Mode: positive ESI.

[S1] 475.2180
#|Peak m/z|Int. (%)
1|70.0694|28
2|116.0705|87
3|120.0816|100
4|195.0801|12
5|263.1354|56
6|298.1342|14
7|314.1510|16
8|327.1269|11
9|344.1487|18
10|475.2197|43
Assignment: Likely formula C23H30N4O7 ([M+H]+, ion C23H31N4O7+). Confidence 0.73. RT = 686 s.
Annotated peaks: 116.0705 C5H10NO2+ | 120.0816 C8H10N+ | 195.0801 C14H11O+ | 263.1354 C9H19N4O5+ | 298.1342 C20H16N3+ | 314.1510 C17H20N3O3+ | 475.2197 C23H31N4O7+ precursor
Structure candidates for C23H32N4O8 [M+H-H2O]+, most likely first: CC(O)C(NC(=O)C(N)CCC(=O)O)C(=O)NC(Cc1ccccc1)C(=O)N1CCCC1C(=O)O (in silico) 13% | other 87%

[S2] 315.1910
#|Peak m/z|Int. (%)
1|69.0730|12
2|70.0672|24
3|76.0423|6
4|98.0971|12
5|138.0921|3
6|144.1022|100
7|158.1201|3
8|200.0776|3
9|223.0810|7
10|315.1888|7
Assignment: Likely formula C15H26N2O5 ([M+H]+, ion C15H27N2O5+). Likely class: Carboxylic acids and derivatives. Confidence 0.88. RT = 688 s.
Annotated peaks: 98.0971 C6H12N+ | 144.1022 C7H14NO2+ | 315.1888 C15H27N2O5+ precursor

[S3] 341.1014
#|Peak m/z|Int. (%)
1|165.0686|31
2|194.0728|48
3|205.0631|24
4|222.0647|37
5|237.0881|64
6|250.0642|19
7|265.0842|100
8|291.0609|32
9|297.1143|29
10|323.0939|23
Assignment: Precursor loses H2O to 323.0939, CO2 to 297.1143, C6H8O6 to 165.0686. RT = 691 s

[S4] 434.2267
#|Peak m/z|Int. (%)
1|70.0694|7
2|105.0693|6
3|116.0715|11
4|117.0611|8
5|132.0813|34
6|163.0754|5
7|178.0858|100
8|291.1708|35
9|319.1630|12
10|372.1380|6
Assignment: Likely formula C22H31N3O6 ([M+H]+, ion C22H32N3O6+). A better scan would help confirm this. Confidence 0.90. RT = 692 s.
Annotated peaks: 105.0693 C8H9+ | 116.0715 C5H10NO2+ | 132.0813 C9H10N+ | 163.0754 C10H11O2+ | 178.0858 C10H12NO2+ | 291.1708 C16H23N2O3+

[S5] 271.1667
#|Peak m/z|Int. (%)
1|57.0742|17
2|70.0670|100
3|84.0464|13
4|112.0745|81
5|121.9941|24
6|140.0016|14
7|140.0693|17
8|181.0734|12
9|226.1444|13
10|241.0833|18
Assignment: Best ion formula, uncertain: C13H23N2O4+. Another ion of the same compound would help confirm this. Much of the strong signal is not assigned to this ion. RT = 693 s

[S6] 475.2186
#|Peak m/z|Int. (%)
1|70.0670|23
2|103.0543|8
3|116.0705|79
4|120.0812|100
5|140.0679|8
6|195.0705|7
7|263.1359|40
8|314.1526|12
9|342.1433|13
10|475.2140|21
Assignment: Likely formula C23H30N4O7 ([M+H]+, ion C23H31N4O7+). Confidence 0.76. RT = 693 s.
Annotated peaks: 103.0543 C8H7+ | 116.0705 C5H10NO2+ | 120.0812 C8H10N+ | 263.1359 C9H19N4O5+
Structure candidates for C23H32N4O8 [M+H-H2O]+, most likely first: CC(O)C(NC(=O)C(N)CCC(=O)O)C(=O)NC(Cc1ccccc1)C(=O)N1CCCC1C(=O)O (in silico) 13% | other 87%

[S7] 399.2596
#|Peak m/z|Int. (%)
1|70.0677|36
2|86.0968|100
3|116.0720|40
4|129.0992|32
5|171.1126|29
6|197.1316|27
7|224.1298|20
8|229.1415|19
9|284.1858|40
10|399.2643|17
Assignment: Best ion formula, uncertain: C19H35N4O5+. Confidence 0.57. RT = 694 s.
Annotated peaks: 86.0968 C5H12N+ | 116.0720 C5H10NO2+ | 171.1126 C8H15N2O2+ | 197.1316 C15H17+ | 224.1298 C12H18NO3+ | 284.1858 C15H26NO4+ | 399.2643 C19H35N4O5+ precursor
Structure candidates for C19H34N4O5 [M+H]+, most likely first: Ile-Gly-Leu-Pro, CCC(C)C(N)C(=O)NCC(=O)NC(CC(C)C)C(=O)N1CCCC1C(=O)O 10% | other 90%

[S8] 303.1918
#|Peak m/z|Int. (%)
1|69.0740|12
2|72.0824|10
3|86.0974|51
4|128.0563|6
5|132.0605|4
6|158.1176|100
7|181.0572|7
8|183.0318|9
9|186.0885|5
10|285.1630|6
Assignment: By mass alone: 86.0974 C5H12N+. Candidate ion formulas, none certain: C14H27N2O5+, score 0.24. RT = 695 s

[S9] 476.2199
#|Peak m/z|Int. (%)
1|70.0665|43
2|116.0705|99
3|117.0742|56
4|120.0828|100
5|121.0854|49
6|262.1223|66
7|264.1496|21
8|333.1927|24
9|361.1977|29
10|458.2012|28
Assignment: Best ion formula, uncertain: C23H31N4O7+. What was isolated is the M+1 isotope of that ion. Confidence 0.65. RT = 695 s

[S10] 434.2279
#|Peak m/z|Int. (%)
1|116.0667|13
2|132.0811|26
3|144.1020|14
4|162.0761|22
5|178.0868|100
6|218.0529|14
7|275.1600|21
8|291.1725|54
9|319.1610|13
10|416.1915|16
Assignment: Best ion formula, uncertain: C22H32N3O6+. Confidence 0.54. RT = 696 s.
Annotated peaks: 132.0811 C9H10N+ | 144.1020 C7H14NO2+ | 162.0761 C6H12NO4+ | 178.0868 C10H12NO2+ | 218.0529 C7H10N2O6+• | 275.1600 C12H23N2O5+ | 291.1725 C16H23N2O3+

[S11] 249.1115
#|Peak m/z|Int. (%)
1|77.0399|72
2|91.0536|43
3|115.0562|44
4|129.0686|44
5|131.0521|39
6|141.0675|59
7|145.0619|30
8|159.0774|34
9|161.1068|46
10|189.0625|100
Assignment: Likely formula C14H16O4 ([M+H]+, ion C14H17O4+). Much of the strong signal is not assigned to this ion. RT = 697 s

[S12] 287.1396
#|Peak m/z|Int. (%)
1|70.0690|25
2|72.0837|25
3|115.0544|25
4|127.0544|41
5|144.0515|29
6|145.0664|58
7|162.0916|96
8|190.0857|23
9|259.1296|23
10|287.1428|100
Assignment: By mass alone: 127.0544 C10H7+, 115.0544 C9H7+. RT = 697 s

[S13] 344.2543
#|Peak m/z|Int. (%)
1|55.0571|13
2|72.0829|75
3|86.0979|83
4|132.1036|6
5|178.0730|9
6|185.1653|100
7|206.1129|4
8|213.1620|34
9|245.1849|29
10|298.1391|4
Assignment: Composition C17H34N3O4+; not identified further. Another ion of the same compound would help confirm this. RT = 698 s

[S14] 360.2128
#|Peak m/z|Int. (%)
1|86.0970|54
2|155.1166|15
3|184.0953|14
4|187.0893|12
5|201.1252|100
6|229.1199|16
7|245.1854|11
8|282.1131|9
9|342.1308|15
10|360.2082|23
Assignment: [M+H]+ of C16H29N3O6; a weak lead is Asp-Leu-Ile, CCC(C)C(NC(=O)C(CC(C)C)NC(=O)C(N)CC(=O)O)C(=O)O or something close to it. Confidence 0.51. RT = 698 s.
Annotated peaks: 86.0970 C5H12N+ | 201.1252 C9H17N2O3+ | 229.1199 C10H17N2O4+ | 245.1854 C12H25N2O3+

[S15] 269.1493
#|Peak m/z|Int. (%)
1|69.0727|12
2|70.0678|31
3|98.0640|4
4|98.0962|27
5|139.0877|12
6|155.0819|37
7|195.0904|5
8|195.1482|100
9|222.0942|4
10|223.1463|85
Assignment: Likely formula C13H20N2O4 ([M+H]+, ion C13H21N2O4+). RT = 699 s

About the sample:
Source given for the study: vinegar
Acquired on: Agilent 5977B,  TripleTOF5600
Material: commercial vinegar
Data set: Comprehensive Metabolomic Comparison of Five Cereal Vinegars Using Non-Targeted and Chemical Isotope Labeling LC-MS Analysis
